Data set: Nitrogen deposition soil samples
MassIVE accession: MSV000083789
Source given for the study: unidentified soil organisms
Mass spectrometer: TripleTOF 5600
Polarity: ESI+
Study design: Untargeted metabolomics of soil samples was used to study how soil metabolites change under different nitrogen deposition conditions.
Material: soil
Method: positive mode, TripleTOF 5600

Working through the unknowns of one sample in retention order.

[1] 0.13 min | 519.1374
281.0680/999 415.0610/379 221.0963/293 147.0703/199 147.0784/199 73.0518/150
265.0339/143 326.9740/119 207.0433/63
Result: Likely siloxane background ion. This scan alone may not settle the call.

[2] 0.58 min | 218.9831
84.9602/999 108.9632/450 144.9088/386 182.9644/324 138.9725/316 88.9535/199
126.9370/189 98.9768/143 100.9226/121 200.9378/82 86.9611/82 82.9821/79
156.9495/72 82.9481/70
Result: Likely inorganic or metal-containing ion. This scan alone may not settle the call.

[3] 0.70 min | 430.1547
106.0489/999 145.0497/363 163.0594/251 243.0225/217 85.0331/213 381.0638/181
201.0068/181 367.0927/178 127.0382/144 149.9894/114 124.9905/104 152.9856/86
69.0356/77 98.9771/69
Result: Composition C15H28NO13+; not identified further. This scan alone may not settle the call.

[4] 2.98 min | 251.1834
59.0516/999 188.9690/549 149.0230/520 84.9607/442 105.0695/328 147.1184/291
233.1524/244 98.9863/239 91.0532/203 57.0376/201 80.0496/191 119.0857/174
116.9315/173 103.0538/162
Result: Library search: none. Formula: undetermined. Fragments with one fitting formula: 119.0857 C9H11+, 105.0695 C8H9+.

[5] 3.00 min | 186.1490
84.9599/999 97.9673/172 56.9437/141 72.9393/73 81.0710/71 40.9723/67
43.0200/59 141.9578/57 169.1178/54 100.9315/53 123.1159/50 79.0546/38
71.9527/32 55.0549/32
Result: Composition C10H20NO2+; not identified further. Some main peaks are unassigned, so the spectrum may be mixed.

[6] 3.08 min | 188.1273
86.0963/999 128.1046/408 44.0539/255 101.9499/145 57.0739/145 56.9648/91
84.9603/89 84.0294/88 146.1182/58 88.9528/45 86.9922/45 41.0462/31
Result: Ion formula probably C9H18NO3+. Another ion of the same compound would help confirm this.
Annotated peaks: 86.0963: C5H12N+; 146.1182: C7H16NO2+ loss of C2H2O

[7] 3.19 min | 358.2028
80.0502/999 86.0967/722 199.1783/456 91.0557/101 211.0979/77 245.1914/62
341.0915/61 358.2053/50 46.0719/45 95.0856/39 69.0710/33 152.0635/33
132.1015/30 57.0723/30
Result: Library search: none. Formula: undetermined. Fragments with one fitting formula: 86.0967 C5H12N+, 80.0502 C5H6N+.

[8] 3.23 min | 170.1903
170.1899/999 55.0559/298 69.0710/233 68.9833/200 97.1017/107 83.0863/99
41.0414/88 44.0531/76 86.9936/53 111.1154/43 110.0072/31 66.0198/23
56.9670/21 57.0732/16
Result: Composition C11H24N+; not identified further.

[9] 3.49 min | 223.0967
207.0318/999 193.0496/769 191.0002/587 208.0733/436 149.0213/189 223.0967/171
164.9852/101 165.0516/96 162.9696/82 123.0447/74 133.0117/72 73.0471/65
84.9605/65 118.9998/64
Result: Ion C12H15O4+, likely [M+H]+ of C12H14O4; structure open. Some main peaks are unassigned, so the spectrum may be mixed.

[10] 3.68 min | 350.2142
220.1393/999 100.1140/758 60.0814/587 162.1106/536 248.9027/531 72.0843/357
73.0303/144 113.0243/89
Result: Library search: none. Formula: undetermined. Fragments with one fitting formula: 113.0243 C5H5O3+, 60.0814 C3H10N+.

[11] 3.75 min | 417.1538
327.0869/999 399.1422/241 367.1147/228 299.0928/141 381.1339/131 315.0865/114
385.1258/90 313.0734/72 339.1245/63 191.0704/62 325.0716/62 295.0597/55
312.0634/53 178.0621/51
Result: Ion C22H25O8+, likely [M+H]+ of C22H24O8; structure open.
Annotated peaks: 191.0704: C11H11O3+; 299.0928: C17H15O5+; 315.0865: C17H15O6+; 327.0869: C18H15O6+ loss of C4H10O2; 339.1245: C20H19O5+ loss of C2H6O3; 381.1339: C22H21O6+ loss of 2 H2O; 399.1422: C22H23O7+ loss of H2O

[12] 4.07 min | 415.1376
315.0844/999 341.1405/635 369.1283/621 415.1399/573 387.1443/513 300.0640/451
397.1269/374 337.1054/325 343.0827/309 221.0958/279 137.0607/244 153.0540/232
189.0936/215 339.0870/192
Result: Ion C22H23O8+, likely [M+H]+ of C22H22O8; structure open.
Annotated peaks: 137.0607: C8H9O2+; 153.0540: C8H9O3+; 221.0958: C16H13O+; 300.0640: C16H12O6+•; 337.1054: C20H17O5+ loss of C2H6O3; 339.0870: C19H15O6+ loss of C3H8O2; 341.1405: C20H21O5+ loss of C2H2O3; 343.0827: C18H15O7+ loss of C4H8O; 387.1443: C21H23O7+ loss of CO; 397.1269: C22H21O7+ loss of H2O; 415.1399: precursor
Candidates for C22H22O8 [M+H]+, with the chance of each: 0.19 Volubinol, COc1cc2c(cc1O)OCC1Oc3c(ccc4c3CC(C(C)CO)O4)C(=O)C21O; 0.81 not listed

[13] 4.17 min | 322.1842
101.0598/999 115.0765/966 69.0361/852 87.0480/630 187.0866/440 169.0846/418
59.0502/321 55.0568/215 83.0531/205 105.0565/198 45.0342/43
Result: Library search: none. Formula: undetermined. Fragments with one fitting formula: 115.0765 C6H11O2+, 59.0502 C3H7O+.

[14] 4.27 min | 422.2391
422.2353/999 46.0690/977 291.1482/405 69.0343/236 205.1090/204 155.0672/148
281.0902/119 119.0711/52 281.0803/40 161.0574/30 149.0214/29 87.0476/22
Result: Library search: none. Formula: undetermined. Fragments with one fitting formula: 119.0711 C5H11O3+, 69.0343 C4H5O+.

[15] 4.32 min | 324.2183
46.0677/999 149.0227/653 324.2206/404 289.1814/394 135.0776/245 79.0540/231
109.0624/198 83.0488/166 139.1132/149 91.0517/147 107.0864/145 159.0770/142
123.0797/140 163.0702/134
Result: Ion formula probably C18H30NO4+.
